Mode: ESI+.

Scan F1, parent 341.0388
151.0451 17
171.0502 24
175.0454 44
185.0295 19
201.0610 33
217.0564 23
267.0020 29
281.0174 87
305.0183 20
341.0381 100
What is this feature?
Mass differences fit 2 H2O to 305.0183, C2H4O2 to 281.0174. No formula scored well. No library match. tR 2.4 min.

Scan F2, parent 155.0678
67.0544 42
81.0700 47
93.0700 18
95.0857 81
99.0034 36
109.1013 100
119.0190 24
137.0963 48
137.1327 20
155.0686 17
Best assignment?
Best ion formula, uncertain: C6H12NaO3+. Much of the strong signal is not assigned to this ion. tR 2.4 min.

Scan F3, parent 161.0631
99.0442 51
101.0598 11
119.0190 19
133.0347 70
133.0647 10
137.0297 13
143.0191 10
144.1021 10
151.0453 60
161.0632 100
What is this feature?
By mass alone: 101.0598 C5H9O2+, 99.0442 C5H7O2+. No formula scored well. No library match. tR 2.4 min.

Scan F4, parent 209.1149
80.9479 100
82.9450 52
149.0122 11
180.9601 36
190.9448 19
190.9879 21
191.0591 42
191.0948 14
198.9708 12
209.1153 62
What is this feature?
Best ion formula, uncertain: C10H18NaO3+. Another ion of the same compound would help confirm this. tR 2.4 min.

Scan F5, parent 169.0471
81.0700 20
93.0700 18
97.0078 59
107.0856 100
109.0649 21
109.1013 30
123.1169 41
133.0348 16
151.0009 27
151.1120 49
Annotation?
Best ion formula, uncertain: C6H10NaO4+. Much of the strong signal is not assigned to this ion. tR 2.4 min.

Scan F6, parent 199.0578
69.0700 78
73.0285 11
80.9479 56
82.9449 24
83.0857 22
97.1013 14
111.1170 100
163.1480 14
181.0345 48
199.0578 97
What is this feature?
Best ion formula, uncertain: C7H12NaO5+. tR 2.4 min.

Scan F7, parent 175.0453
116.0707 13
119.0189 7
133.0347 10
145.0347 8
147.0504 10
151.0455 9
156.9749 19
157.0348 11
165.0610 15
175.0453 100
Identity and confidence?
Mass differences fit H2O to 157.0348, CO to 147.0504, CH2O to 145.0347, C2H2O to 133.0347. No formula scored well. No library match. tR 2.5 min.

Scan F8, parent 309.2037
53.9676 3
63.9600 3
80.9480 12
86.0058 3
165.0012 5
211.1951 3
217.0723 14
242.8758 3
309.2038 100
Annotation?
The ion is C16H30NaO4+. Another ion of the same compound would help confirm this. tR 2.5 min.

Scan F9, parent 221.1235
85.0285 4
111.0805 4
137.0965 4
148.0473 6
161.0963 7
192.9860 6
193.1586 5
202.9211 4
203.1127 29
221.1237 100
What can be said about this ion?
Mass differences fit H2O to 203.1127. No formula scored well. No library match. tR 2.5 min.

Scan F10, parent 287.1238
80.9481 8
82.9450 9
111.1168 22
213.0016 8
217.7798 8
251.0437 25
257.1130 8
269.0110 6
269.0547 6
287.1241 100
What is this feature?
Mass differences fit CH2O to 257.1130. By mass alone: 111.1168 C8H15+. No formula scored well. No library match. tR 2.5 min.

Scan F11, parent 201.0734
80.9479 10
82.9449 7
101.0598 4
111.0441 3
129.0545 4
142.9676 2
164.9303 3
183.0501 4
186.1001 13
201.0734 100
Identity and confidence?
Best ion formula, uncertain: C7H14NaO5+. tR 2.5 min.

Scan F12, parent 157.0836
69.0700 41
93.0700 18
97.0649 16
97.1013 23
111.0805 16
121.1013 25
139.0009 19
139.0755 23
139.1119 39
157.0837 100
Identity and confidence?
C6H14NaO3+; most likely C6H14O3 as [M+Na]+. No structure assigned. tR 2.5 min.

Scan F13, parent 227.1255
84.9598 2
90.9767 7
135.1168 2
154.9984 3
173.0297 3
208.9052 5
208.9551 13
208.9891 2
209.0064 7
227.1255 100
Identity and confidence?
The ion is C10H20NaO4+. Another ion of the same compound would help confirm this. tR 2.5 min.

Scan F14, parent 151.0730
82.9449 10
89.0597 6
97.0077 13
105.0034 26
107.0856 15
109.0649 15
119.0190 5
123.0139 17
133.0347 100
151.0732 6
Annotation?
By mass alone: 109.0649 C7H9O+, 89.0597 C4H9O2+. No formula scored well. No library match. tR 2.5 min.

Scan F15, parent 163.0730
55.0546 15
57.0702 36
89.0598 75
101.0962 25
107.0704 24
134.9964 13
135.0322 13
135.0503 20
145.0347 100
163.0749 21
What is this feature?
Best ion formula, uncertain: C10H11O2+. tR 2.5 min.

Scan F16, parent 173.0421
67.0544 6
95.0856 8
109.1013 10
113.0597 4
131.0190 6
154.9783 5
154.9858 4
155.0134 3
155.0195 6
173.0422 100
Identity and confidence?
No formula scored well. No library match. tR 2.6 min.

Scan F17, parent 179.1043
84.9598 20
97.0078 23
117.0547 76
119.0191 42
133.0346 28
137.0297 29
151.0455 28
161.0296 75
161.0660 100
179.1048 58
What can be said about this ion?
The ion is C9H16NaO2+. Another ion of the same compound would help confirm this. Much of the strong signal is not assigned to this ion. tR 2.6 min.

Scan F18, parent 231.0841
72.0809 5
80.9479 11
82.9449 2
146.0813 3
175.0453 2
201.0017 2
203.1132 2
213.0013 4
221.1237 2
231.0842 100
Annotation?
By mass alone: 72.0809 C4H10N+. No formula scored well. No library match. tR 2.6 min.

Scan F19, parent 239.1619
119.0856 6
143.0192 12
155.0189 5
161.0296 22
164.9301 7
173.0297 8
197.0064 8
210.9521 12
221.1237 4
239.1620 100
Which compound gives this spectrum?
Best ion formula, uncertain: C12H24NaO3+. Another ion of the same compound would help confirm this. tR 2.6 min.

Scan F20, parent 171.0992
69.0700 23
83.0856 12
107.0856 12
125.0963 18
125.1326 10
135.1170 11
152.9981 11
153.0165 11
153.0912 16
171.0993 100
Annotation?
No formula scored well. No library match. tR 2.6 min.

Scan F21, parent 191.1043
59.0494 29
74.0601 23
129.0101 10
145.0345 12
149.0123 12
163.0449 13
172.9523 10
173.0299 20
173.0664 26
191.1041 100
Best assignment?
Best ion formula, uncertain: C10H16NaO2+. tR 2.6 min.

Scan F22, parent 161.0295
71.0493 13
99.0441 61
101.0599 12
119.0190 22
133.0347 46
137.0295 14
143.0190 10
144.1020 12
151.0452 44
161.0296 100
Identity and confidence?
Mass differences fit H2O to 143.0190, CO to 133.0347, C2H2O to 119.0190. No formula scored well. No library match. tR 2.6 min.

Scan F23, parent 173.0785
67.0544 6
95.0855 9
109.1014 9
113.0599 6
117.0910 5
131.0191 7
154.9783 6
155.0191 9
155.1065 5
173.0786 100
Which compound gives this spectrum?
C6H14NaO4+; most likely C6H14O4 as [M+Na]+. No structure assigned. tR 2.6 min.

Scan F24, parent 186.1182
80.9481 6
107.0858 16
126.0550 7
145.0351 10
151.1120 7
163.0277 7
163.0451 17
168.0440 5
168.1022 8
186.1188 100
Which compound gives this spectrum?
Best ion formula, uncertain: C8H18NaO3+. The selected precursor is its M+1 isotope peak. tR 2.6 min.

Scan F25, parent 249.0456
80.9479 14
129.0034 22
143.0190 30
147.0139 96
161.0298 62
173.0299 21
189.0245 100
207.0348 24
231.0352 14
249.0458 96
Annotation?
Mass differences fit H2O to 231.0352, C2H2O to 207.0348, C2H4O2 to 189.0245. Ranked ion formulas (unconfirmed): C9H14ClN2O2S+ (score 0.15, explains 53%); C8H14N2O3PS+ (score 0.15, explains 67%). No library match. tR 2.6 min.

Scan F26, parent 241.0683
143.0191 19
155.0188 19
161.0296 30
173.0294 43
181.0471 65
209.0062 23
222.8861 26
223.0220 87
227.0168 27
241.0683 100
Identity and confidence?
The ion is C9H14NaO6+. tR 2.6 min.

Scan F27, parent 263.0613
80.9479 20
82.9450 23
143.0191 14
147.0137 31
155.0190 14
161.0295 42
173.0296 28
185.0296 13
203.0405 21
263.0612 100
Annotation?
Mass differences fit C2H4O2 to 203.0405. No formula scored well. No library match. tR 2.6 min.

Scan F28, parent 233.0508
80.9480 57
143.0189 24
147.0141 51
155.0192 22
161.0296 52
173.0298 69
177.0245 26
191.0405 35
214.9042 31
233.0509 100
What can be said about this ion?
Mass differences fit C2H2O to 191.0405, C2H4O2 to 173.0298. No formula scored well. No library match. tR 2.6 min.

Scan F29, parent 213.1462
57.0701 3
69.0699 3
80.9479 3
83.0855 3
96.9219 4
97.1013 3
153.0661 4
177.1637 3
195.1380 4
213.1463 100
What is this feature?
The ion is C10H22NaO3+. Another ion of the same compound would help confirm this. tR 2.7 min.

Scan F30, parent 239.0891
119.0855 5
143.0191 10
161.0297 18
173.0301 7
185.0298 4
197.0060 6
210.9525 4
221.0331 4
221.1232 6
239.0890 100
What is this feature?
Best ion formula, uncertain: C10H16NaO5+. Another ion of the same compound would help confirm this. tR 2.7 min.

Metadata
Listed for the study as a whole: Synechococcus, environmental samples
MS platform: Q Exactive HF
Preparation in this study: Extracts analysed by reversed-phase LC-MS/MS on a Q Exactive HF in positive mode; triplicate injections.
Sample metadata: method: positive mode LC-MS/MS, Q Exactive HF
Study: DOM Interlab-LCMS 2021 - Lab24
